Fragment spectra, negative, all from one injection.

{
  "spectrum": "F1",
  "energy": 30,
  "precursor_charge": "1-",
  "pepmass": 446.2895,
  "ions": [[52.982, 1], [74.023, 47, "C2H4NO2-"], [162.952, 1], [173.078, 1], [197.800, 7], [402.299, 2], [428.112, 1], [446.289, 100, "C26H40NO5- (precursor)"]]
}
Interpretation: Ion C26H40NO5-, likely [M-H]- of C26H41NO5; structure open. (p = 0.78). RT = 4.2 min

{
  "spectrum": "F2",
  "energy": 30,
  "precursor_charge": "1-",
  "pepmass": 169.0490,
  "ions": [[59.013, 4, "C2H3O2- loss of C6H6O2"], [74.052, 3], [88.040, 3], [97.028, 35, "C5H5O2- loss of C3H4O2"], [107.049, 3, "C7H7O- loss of CH2O3"], [125.059, 83, "C7H9O2- loss of CO2"], [132.866, 22], [134.864, 76], [151.038, 31, "C8H7O3- loss of H2O"], [169.049, 100, "C8H9O4- (precursor)"]]
}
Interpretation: Ion C8H9O4-, likely [M-H]- of C8H10O4; structure open. (p = 0.78). RT = 4.2 min.
Chance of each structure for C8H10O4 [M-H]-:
  cyclohex-4-ene-1,2-dicarboxylic acid, O=C(O)C1CC=CCC1C(=O)O, p=8%
  Ficifuranone B, CC1=C(CCC(=O)O)COC1=O, p=6%
  other, p=86%

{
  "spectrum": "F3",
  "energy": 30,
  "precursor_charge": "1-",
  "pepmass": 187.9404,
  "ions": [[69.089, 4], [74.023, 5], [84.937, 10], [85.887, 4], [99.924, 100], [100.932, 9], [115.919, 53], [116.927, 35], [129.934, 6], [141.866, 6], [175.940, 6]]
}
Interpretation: Likely inorganic or metal-containing ion. (p = 0.80). RT = 4.2 min

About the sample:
Organism: Homo sapiens
MS platform: Thermo Q Exactive Plus Orbitrap
Time: time point 10
Material: jejunum lumen supernatant
Method: HILIC, negative mode
Sample: factor: Time point 10
Study: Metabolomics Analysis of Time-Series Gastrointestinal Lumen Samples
